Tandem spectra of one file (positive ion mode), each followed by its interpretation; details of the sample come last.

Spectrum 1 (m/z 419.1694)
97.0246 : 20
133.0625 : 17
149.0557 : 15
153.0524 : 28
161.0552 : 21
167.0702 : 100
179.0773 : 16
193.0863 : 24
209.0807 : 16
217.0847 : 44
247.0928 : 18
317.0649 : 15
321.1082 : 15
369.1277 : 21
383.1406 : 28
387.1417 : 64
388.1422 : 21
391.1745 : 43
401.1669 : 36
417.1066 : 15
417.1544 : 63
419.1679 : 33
Best ion formula, uncertain: C22H27O8+. Likely class: Furanoid lignans. Confidence 0.86. tR 177 s.
Chance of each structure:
- syringaresinol, COc1cc(C2OCC3C(c4cc(OC)c(O)c(OC)c4)OCC23)cc(OC)c1O as [M+H]+ 0.35
- COc1cc(C2OC(c3cc(OC)c(O)c(OC)c3)C(CO)C2CO)cc(OC)c1O as [M+H-H2O]+ 0.04
- other 0.61
Fragment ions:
- 419.1679: C22H27O8+ precursor
- 391.1745: C21H27O7+ (CO lost)
- 387.1417: C21H23O7+ (CH4O lost)
- 369.1277: C21H21O6+ (CH6O2 lost)
- 321.1082: C20H17O4+ (C2H10O4 lost)
- 317.0649: C16H13O7+ (C6H14O lost)
- 247.0928: C14H15O4+ (C8H12O4 lost)
- 217.0847: C13H13O3+
- 209.0807: C11H13O4+
- 167.0702: C9H11O3+
- 153.0524: C8H9O3+
- 133.0625: C9H9O+

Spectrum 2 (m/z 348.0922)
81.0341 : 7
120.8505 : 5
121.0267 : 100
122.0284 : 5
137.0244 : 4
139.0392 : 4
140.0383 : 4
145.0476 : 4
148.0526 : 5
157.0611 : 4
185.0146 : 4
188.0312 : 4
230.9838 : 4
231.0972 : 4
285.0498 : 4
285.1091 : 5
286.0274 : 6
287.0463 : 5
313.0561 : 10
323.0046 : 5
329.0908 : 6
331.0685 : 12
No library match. No confident formula. By mass alone: 81.0341 C5H5O+. tR 66 s.

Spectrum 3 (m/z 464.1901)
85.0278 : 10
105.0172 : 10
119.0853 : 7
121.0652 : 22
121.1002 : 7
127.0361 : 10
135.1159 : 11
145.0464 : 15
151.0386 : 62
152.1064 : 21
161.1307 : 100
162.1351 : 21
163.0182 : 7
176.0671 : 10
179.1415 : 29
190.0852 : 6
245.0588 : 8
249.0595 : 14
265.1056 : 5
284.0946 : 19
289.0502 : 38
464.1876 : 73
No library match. No confident formula. By mass alone: 135.1159 C10H15+, 121.1002 C9H13+, 119.0853 C9H11+, 105.0172 C3H5O4+, 85.0278 C4H5O2+. tR 111 s.

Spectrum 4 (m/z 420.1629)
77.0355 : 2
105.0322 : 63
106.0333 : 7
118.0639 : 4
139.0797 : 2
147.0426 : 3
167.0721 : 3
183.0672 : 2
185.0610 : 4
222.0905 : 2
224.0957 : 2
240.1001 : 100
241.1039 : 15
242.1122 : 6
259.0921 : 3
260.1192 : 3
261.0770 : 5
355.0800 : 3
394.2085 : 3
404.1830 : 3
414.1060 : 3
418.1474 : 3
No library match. No confident formula. tR 151 s.

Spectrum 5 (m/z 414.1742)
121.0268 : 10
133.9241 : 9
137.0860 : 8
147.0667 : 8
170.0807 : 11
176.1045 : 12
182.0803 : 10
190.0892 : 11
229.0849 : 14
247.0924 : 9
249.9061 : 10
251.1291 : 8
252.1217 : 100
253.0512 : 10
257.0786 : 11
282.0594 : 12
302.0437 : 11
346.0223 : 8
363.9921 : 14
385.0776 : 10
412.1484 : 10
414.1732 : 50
Best ion formula, uncertain: C19H28NO9+. Another ion of the same compound would help confirm this. Confidence 0.70. tR 77 s.
Fragment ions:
- 414.1732: C19H28NO9+ precursor
- 282.0594: C12H12NO7+ (C7H16O2 lost)
- 253.0512: C8H13O9+ (C11H15N lost)
- 252.1217: C13H18NO4+ (C6H10O5 lost)
- 247.0924: C14H15O4+ (C5H13NO5 lost)
- 182.0803: C9H12NO3+
- 176.1045: C11H14NO+
- 170.0807: C8H12NO3+
- 121.0268: C7H5O2+

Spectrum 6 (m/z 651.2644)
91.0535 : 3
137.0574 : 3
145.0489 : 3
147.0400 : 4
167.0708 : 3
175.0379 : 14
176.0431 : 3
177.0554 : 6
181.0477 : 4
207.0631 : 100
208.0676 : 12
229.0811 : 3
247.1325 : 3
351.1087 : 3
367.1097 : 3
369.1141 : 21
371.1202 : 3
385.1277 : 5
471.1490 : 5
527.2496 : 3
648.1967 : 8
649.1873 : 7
Best ion formula, uncertain: C32H43O14+. Confidence 0.80. tR 186 s.
Fragment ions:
- 471.1490: C21H27O12+ (C11H16O2 lost)
- 369.1141: C17H21O9+
- 207.0631: C11H11O4+
- 175.0379: C10H7O3+

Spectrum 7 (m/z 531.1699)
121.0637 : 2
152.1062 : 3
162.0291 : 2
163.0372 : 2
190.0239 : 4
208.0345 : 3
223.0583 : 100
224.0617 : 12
Best ion formula, uncertain: C23H31O14+. Another ion of the same compound would help confirm this. Confidence 0.59. tR 105 s.
Fragment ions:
- 223.0583: C11H11O5+

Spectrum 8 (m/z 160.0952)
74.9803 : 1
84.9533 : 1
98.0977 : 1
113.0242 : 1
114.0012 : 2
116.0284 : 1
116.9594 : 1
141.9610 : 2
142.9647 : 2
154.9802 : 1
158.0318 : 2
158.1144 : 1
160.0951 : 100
Best ion formula, uncertain: C7H14NO3+. A better scan would help confirm this. tR 21 s.

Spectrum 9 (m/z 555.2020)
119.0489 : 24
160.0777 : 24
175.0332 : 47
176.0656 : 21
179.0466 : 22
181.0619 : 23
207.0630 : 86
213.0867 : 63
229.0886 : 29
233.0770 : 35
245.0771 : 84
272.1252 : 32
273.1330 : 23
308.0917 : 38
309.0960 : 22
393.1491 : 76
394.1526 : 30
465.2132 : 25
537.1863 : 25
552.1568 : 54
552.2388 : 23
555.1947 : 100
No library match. No confident formula. Neutral losses: H2O to 537.1863, C6H10O5 to 393.1491. tR 151 s.

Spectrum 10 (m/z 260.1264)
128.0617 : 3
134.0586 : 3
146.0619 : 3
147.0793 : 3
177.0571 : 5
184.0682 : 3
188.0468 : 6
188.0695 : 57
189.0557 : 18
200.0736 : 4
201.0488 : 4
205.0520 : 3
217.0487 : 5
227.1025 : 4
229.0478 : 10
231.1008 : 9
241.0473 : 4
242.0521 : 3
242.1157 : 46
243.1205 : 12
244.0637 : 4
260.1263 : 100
C15H18NO3+; most likely C15H17NO3 as [M+H]+. No structure assigned. Confidence 0.80. tR 169 s.
Fragment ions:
- 260.1263: C15H18NO3+ precursor
- 242.1157: C15H16NO2+ (H2O lost)
- 231.1008: C14H15O3+ (CH3N lost)
- 188.0695: C11H10NO2+ (C4H8O lost)
- 147.0793: C10H11O+ (C5H7NO2 lost)
- 134.0586: C8H8NO+ (C7H10O2 lost)

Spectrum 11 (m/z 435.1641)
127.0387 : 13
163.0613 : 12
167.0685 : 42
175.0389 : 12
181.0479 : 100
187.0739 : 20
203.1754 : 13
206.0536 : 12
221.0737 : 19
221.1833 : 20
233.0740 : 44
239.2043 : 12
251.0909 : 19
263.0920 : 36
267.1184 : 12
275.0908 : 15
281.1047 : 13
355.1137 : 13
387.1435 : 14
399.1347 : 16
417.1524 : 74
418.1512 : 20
[M+H]+ of C22H26O9; best candidate, uncertain: Ciwujiatone, COc1cc(C(=O)C2COC(c3cc(OC)c(O)c(OC)c3)C2CO)cc(OC)c1O. Likely class: Furanoid lignans. Confidence 0.55. tR 181 s.
Chance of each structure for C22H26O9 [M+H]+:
- Ciwujiatone, COc1cc(C(=O)C2COC(c3cc(OC)c(O)c(OC)c3)C2CO)cc(OC)c1O 0.55
- other 0.45
Fragment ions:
- 417.1524: C22H25O8+ (H2O lost)
- 387.1435: C21H23O7+ (CH4O2 lost)
- 355.1137: C20H19O6+ (C2H8O3 lost)
- 275.0908: C15H15O5+ (C7H12O4 lost)
- 267.1184: C14H19O5+ (C8H8O4 lost)
- 251.0909: C13H15O5+ (C9H12O4 lost)
- 187.0739: C12H11O2+
- 181.0479: C9H9O4+
- 175.0389: C10H7O3+
- 167.0685: C9H11O3+
- 127.0387: C6H7O3+

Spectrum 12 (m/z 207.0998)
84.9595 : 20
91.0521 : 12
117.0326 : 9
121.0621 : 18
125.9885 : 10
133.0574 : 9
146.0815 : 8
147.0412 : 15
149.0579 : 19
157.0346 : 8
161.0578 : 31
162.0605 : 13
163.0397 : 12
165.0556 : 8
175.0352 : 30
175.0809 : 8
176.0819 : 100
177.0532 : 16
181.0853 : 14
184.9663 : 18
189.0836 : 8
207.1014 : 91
The ion is C12H15O3+. A better scan would help confirm this. Confidence 0.96. tR 177 s.
Chance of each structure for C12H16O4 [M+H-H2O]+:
- 3,4,5-Trimethoxycinnamyl alcohol, COc1cc(C=CCO)cc(OC)c1OC 0.17
- Acoramol, COc1cc(OC)c(OC)cc1C=CCO 0.05
- other 0.78
Fragment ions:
- 207.1014: C12H15O3+ precursor
- 181.0853: C10H13O3+ (C2H2 lost)
- 177.0532: C10H9O3+ (C2H6 lost)
- 161.0578: C10H9O2+ (C2H6O lost)
- 149.0579: C9H9O2+ (C3H6O lost)
- 117.0326: C8H5O+ (C4H10O2 lost)
- 91.0521: C7H7+ (C5H8O3 lost)

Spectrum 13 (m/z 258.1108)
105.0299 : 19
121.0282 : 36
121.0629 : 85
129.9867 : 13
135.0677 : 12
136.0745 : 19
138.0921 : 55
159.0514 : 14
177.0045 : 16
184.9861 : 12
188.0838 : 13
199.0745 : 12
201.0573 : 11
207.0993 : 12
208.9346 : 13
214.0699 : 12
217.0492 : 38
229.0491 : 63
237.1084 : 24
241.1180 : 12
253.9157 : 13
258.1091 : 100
Best ion formula, uncertain: C15H16NO3+. A better scan would help confirm this. tR 131 s.

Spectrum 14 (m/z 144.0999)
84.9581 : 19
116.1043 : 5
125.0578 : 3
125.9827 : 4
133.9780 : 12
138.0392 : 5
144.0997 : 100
Best ion formula, uncertain: C7H14NO2+. tR 45 s.

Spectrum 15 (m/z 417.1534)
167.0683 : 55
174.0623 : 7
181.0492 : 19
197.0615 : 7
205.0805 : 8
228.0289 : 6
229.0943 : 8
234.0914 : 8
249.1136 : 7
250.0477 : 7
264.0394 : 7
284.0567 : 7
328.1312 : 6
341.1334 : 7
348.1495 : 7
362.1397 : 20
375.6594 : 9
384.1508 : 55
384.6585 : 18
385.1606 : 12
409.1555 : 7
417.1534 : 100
The ion is C22H25O8+. Another ion of the same compound would help confirm this. tR 181 s.

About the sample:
Species: Citrus sinensis
MS platform: maXis 4G
Preparation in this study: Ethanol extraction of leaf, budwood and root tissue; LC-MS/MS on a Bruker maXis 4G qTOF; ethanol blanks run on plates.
This injection: strain: Temple scion; material: Budwood; extract: ethanol; genotype: rootstock Cleopatra Mandarin; disease rating: 3.5; setting: orchard grove
Study: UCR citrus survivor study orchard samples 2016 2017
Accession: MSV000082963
